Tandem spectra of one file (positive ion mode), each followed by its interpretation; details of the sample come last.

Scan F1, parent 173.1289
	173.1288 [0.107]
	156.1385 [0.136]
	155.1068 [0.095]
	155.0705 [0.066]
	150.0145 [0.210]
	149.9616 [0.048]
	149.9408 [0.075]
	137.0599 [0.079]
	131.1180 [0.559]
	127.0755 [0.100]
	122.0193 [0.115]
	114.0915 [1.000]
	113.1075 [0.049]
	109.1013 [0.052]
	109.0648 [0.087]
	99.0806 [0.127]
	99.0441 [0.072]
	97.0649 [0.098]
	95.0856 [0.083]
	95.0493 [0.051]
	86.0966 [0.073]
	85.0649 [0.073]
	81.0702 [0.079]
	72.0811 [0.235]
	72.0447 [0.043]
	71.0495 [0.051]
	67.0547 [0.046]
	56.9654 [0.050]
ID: Ion C8H17N2O2+, likely [M+H]+ of C8H16N2O2; structure open. Class: Carboxylic acids and derivatives. A better scan would help confirm this. Retention 0.6 min.
Ranked candidates for C8H16N2O2 [M+H]+: N-(4-acetamidobutyl)acetamide, CC(=O)NCCCCNC(C)=O (0.30); not listed (0.70)
Annotated peaks: 67.0547 C5H7+ (loss of C3H10N2O2); 71.0495 C4H7O+ (loss of C4H10N2O); 72.0447 C3H6NO+ (loss of C5H11NO); 72.0811 C4H10N+ (loss of C4H7NO2); 81.0702 C6H9+ (loss of C2H8N2O2); 85.0649 C5H9O+ (loss of C3H8N2O); 86.0966 C5H12N+ (loss of C3H5NO2); 95.0493 C6H7O+ (loss of C2H10N2O); 95.0856 C7H11+ (loss of CH6N2O2); 97.0649 C6H9O+ (loss of C2H8N2O); 99.0441 C5H7O2+ (loss of C3H10N2); 99.0806 C6H11O+ (loss of C2H6N2O); 109.0648 C7H9O+ (loss of CH8N2O); 113.1075 C6H13N2+ (loss of C2H4O2); 114.0915 C6H12NO+ (loss of C2H5NO); 127.0755 C7H11O2+ (loss of CH6N2); 131.1180 C6H15N2O+ (loss of C2H2O); 173.1288 C8H17N2O2+ precursor

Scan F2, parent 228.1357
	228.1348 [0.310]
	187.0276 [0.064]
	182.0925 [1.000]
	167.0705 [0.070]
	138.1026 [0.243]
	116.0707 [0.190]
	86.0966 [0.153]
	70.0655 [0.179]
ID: Tentative composition C10H18N3O3+. A better scan would help confirm this. Retention 0.6 min.
Ranked candidates for C10H17N3O3 [M+H]+: Cordycedipeptide A, CCC(C)C1NC(=O)C(CC(N)=O)NC1=O (0.21); CC(C)CC1NC(=O)C(CC(N)=O)NC1=O (0.11); not listed (0.68)
Annotated peaks: 70.0655 C4H8N+ (loss of C6H10N2O3); 86.0966 C5H12N+ (loss of C5H6N2O3); 116.0707 C5H10NO2+ (loss of C5H8N2O); 138.1026 C7H12N3+ (loss of C3H6O3); 167.0705 C9H11O3+ (loss of CH7N3); 182.0925 C8H12N3O2+ (loss of C2H6O); 228.1348 C10H18N3O3+ precursor

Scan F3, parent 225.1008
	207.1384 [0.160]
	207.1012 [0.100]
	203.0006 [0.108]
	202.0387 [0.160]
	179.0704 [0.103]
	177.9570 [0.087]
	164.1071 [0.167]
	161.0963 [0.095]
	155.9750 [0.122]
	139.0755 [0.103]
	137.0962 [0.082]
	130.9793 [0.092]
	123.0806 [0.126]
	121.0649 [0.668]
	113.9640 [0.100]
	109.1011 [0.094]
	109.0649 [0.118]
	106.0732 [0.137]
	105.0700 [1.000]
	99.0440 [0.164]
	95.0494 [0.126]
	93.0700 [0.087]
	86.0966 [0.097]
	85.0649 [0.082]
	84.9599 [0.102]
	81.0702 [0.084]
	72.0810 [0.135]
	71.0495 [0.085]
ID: Fragments with one fitting formula: 109.1011 C8H13+, 105.0700 C8H9+, 95.0494 C6H7O+, 93.0700 C7H9+, 86.0966 C5H12N+, 81.0702 C6H9+, 72.0810 C4H10N+, 71.0495 C4H7O+. Retention 0.6 min.

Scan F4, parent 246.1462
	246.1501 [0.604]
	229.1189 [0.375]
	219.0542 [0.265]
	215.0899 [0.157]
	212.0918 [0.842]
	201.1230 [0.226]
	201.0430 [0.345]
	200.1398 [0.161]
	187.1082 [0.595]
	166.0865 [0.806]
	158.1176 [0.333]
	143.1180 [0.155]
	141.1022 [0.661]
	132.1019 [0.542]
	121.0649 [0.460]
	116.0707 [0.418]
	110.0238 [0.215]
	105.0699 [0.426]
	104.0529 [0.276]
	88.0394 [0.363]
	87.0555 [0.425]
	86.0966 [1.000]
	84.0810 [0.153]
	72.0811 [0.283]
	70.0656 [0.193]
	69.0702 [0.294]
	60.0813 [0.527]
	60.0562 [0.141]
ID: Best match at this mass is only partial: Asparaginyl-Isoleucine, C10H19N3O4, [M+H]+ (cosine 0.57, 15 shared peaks). Candidate ion formulas, none certain: C10H20N3O4+ 0.73. If right, neutral C10H19N3O4, [M+H]+. If C10H20N3O4+: assigned ions: 229.1189 C10H17N2O4+, 201.1230 C9H17N2O3+, 200.1398 C9H18N3O2+, 187.1082 C8H15N2O3+, 166.0865 C9H12NO2+, 158.1176 C8H16NO2+, 143.1180 C7H15N2O+, 141.1022 C7H13N2O+, 132.1019 C6H14NO2+, 121.0649 C8H9O+, 116.0707 C5H10NO2+, 110.0238 C5H4NO2+, 105.0699 C8H9+, 88.0394 C3H6NO2+, 87.0555 C3H7N2O+, 86.0966 C5H12N+, 84.0810 C5H10N+, 72.0811 C4H10N+, 70.0656 C4H8N+, 69.0702 C5H9+, 60.0813 C3H10N+. Neutral losses: NH3 to 229.1189, CH2O2 to 200.1398. Retention 0.6 min.

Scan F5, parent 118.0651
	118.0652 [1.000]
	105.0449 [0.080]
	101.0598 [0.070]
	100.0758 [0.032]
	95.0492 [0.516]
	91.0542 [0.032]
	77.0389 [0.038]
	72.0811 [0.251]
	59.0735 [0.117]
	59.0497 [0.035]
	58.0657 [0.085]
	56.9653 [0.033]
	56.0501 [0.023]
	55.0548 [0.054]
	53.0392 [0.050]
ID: Ion formula C8H8N+; adduct and structure open. Retention 0.7 min.

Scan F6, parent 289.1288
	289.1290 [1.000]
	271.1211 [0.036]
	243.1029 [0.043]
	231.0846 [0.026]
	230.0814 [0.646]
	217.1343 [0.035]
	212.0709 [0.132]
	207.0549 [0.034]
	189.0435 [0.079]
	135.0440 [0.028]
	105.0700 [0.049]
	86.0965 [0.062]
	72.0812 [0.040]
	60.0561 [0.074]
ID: Tentative composition C14H17N4O3+. Retention 0.8 min.
Annotated peaks: 72.0812 C4H10N+; 86.0965 C5H12N+; 105.0700 C8H9+ (loss of C6H8N4O3); 135.0440 C8H7O2+ (loss of C6H10N4O); 207.0549 C13H7N2O+ (loss of CH10N2O2); 212.0709 C13H10NO2+ (loss of CH7N3O); 217.1343 C13H17N2O+ (loss of CN2O2); 230.0814 C13H12NO3+ (loss of CH5N3); 289.1290 C14H17N4O3+ precursor

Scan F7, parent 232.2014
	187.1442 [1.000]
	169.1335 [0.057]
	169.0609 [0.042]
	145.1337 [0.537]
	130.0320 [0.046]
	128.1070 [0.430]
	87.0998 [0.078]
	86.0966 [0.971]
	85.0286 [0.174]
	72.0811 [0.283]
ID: Ion C11H26N3O2+, likely [M+NH4]+ of C11H22N2O2; structure open. Class: Carboxylic acids and derivatives. Retention 0.8 min.
Annotated peaks: 72.0811 C4H10N+ (loss of C7H16N2O2); 85.0286 C4H5O2+ (loss of C7H21N3); 86.0966 C5H12N+ (loss of C6H14N2O2); 128.1070 C7H14NO+ (loss of C4H12N2O); 145.1337 C7H17N2O+ (loss of C4H9NO); 169.1335 C9H17N2O+ (loss of C2H9NO); 187.1442 C9H19N2O2+ (loss of C2H7N)

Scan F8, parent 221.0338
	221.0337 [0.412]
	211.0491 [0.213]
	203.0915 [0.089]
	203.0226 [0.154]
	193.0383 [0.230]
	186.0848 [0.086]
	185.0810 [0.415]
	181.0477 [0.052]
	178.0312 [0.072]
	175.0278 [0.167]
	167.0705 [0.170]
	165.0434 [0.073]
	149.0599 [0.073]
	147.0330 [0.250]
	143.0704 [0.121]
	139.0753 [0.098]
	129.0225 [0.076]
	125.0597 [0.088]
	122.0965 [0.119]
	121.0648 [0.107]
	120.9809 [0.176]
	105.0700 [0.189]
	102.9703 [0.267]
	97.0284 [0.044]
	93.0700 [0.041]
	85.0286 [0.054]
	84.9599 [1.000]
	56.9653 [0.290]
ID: Likely calcium adduct ion: CaC6H13O6+. Retention 0.8 min.

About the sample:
Organism: Homo sapiens
Acquired on: Q Exactive
Sample: material: vagina; extract: ethanol-water (9:1); method: C18 positive ESI, Q Exactive; clinical group: healthy
Dataset: Amerindians UrbanizationGradient
Tags: feces, urine, skin, urban
MassIVE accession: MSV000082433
